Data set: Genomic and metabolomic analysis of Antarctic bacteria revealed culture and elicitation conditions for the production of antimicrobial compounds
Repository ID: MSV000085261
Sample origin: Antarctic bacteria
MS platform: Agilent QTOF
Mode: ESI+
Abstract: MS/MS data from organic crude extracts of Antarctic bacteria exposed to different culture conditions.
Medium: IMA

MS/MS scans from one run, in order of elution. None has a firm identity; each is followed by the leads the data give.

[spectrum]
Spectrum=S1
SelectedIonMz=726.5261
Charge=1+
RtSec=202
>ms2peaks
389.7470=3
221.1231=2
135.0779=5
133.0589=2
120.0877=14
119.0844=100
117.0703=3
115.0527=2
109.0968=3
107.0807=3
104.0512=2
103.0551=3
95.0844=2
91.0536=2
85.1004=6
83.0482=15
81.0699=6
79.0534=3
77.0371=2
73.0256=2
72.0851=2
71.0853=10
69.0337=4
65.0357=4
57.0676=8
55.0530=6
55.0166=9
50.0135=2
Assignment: Low-mass fragments fit 85.1004 C6H13+, 81.0699 C6H9+, 71.0853 C5H11+, 55.0530 C4H7+, 55.0166 C3H3O+. Formula: undetermined. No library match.

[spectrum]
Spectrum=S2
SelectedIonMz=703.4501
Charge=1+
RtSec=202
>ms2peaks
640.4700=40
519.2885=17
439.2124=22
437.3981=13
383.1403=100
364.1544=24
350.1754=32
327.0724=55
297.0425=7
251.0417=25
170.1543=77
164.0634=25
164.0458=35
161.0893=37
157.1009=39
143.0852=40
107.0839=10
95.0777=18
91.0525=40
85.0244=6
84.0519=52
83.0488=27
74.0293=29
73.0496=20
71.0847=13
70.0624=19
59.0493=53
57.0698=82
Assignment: Low-mass fragments fit 157.1009 C12H13+, 143.0852 C11H11+, 71.0847 C5H11+, 59.0493 C3H7O+, 57.0698 C4H9+. Formula: undetermined. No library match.

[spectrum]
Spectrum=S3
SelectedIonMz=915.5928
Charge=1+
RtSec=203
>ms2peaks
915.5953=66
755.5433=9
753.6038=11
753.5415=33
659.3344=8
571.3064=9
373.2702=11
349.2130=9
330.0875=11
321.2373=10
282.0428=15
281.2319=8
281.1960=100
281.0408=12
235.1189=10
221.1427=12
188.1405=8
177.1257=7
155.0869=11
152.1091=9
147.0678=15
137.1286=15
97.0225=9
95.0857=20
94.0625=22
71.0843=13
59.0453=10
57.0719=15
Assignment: Mass differences fit C6H10O5 to 753.5415. Low-mass fragments fit 95.0857 C7H11+, 71.0843 C5H11+. Formula: undetermined. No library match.

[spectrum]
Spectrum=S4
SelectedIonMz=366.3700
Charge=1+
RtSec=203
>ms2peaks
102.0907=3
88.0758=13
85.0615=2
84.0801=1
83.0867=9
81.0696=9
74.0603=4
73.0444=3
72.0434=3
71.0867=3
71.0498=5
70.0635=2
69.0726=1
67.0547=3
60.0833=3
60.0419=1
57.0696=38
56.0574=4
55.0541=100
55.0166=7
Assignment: Ranked ion formulas (unconfirmed): C24H48NO+ (82% of fragment height). Top candidate: [M+H]+ of C24H47NO. Under C24H48NO+: fragments: 88.0758 C4H10NO+, 83.0867 C6H11+, 81.0696 C6H9+, 74.0603 C3H8NO+, 71.0498 C4H7O+, 57.0696 C4H9+, 55.0541 C4H7+, 55.0166 C3H3O+. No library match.

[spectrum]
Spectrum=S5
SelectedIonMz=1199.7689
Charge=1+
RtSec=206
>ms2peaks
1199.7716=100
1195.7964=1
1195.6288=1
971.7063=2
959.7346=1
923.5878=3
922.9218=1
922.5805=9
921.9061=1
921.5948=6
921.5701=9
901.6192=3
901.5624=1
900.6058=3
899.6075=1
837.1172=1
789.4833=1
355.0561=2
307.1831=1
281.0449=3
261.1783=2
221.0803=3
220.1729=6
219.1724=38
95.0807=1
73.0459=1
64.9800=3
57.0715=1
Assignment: Likely Antioxidant 1010, CC(C)(C)c1cc(CCC(=O)OCC(COC(=O)CCc2cc(C(C)(C)C)c(O)c(C(C)(C)C)c2)(COC(=O)CCc2cc(C(C)(C)C)c(O)c(C(C)(C)C)c2)COC(=O)CCc2cc(C(C)(C)C)c(O)c(C(C)(C)C)c2)cc(C(C)(C)C)c1O (C73H108O12, [M+Na]+). Class: Carboxylic acids and derivatives.
Chance of each structure for C73H108O12 [M+Na]+: 86% Antioxidant 1010, CC(C)(C)c1cc(CCC(=O)OCC(COC(=O)CCc2cc(C(C)(C)C)c(O)c(C(C)(C)C)c2)(COC(=O)CCc2cc(C(C)(C)C)c(O)c(C(C)(C)C)c2)COC(=O)CCc2cc(C(C)(C)C)c(O)c(C(C)(C)C)c2)cc(C(C)(C)C)c1O; 14% other
Peak formulas, by exact mass: 221.0803 C12H13O4+; 1199.7716 precursor

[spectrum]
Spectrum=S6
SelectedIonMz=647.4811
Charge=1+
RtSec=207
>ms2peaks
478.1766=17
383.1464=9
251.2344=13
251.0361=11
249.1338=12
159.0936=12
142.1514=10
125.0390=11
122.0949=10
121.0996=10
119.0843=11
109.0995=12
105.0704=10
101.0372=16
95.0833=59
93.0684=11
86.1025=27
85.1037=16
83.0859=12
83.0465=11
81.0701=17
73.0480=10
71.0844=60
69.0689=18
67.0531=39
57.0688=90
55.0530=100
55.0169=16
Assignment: Low-mass fragments fit 105.0704 C8H9+, 83.0859 C6H11+, 81.0701 C6H9+, 71.0844 C5H11+, 69.0689 C5H9+, 57.0688 C4H9+, 55.0530 C4H7+, 55.0169 C3H3O+. Formula: undetermined. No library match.

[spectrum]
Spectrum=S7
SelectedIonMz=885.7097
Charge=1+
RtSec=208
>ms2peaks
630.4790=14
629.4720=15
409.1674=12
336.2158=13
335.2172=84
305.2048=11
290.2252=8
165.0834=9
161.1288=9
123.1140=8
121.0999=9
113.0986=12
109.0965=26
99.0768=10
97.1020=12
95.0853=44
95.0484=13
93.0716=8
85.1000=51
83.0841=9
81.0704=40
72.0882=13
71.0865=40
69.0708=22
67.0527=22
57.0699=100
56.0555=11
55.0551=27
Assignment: Low-mass fragments fit 97.1020 C7H13+, 85.1000 C6H13+, 83.0841 C6H11+, 81.0704 C6H9+, 71.0865 C5H11+, 69.0708 C5H9+, 57.0699 C4H9+, 55.0551 C4H7+. Formula: undetermined. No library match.

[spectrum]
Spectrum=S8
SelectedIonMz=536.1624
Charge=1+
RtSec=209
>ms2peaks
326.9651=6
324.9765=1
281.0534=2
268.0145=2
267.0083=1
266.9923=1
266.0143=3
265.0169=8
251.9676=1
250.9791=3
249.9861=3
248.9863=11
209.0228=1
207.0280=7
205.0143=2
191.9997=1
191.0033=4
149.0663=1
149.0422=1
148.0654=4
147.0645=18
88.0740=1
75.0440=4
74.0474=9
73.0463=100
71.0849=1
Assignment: Reads as siloxane background ion.

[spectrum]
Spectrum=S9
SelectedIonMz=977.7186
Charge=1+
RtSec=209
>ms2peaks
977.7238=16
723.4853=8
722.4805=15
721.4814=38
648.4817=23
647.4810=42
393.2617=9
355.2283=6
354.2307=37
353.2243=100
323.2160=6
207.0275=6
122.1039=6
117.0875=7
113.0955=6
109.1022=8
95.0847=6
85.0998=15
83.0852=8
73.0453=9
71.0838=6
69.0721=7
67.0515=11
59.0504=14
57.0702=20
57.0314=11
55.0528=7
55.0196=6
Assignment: Low-mass fragments fit 109.1022 C8H13+, 85.0998 C6H13+, 83.0852 C6H11+, 71.0838 C5H11+, 59.0504 C3H7O+, 57.0702 C4H9+, 55.0528 C4H7+. Formula: undetermined. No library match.

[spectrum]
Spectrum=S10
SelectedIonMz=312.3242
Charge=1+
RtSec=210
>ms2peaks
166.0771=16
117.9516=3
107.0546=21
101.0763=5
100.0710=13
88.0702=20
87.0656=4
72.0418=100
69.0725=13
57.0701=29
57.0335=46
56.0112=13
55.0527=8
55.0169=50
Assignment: The ion is C20H42NO+. A better scan would help confirm this. Some main peaks are unassigned, so the spectrum may be mixed.
